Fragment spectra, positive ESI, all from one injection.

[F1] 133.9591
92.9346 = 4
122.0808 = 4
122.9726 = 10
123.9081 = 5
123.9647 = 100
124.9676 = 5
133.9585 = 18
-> Reads as inorganic or metal-containing ion. tR 603 s.

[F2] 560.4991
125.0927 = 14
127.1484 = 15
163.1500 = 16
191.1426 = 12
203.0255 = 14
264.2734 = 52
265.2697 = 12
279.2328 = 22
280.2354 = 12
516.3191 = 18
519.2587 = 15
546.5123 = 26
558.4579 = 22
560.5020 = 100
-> The ion is C34H67NNaO3+. This ion alone may not settle the call. tR 596 s.

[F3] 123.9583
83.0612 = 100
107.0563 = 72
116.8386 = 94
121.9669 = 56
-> Reads as inorganic or metal-containing ion. A better scan would help confirm this. tR 609 s.

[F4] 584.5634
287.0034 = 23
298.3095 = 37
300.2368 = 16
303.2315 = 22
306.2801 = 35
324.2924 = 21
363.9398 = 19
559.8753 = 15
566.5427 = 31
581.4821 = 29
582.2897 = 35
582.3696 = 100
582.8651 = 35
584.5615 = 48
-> The ion is C36H74NO4+. A better scan would help confirm this. tR 595 s.

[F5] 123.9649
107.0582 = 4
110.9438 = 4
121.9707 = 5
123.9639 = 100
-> Reads as inorganic or metal-containing ion. tR 603 s.

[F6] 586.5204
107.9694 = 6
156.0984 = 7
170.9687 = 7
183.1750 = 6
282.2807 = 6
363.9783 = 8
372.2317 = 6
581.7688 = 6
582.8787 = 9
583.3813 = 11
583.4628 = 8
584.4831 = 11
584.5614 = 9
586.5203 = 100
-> Best ion formula, uncertain: C38H68NO3+. A better scan would help confirm this. tR 601 s.

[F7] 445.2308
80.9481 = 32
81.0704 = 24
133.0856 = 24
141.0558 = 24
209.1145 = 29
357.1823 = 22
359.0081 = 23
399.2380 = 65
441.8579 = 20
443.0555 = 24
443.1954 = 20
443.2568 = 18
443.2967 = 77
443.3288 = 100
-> Low-mass fragments fit 141.0558 C7H9O3+, 81.0704 C6H9+. No confident formula. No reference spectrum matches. tR 608 s.

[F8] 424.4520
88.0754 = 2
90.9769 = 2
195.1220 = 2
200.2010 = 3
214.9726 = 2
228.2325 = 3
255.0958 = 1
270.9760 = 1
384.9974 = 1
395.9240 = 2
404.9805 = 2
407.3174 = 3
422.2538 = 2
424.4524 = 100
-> Best ion formula, uncertain: C28H58NO+. A better scan would help confirm this. tR 598 s.

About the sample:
Sample origin: Homo sapiens
Acquired on: maXis
Study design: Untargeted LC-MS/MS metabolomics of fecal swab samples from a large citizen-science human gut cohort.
Material: feces
Clinical group: unhealthy (not otherwise specified)
Extract: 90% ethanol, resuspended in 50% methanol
Project: AmericanGut3K dataset
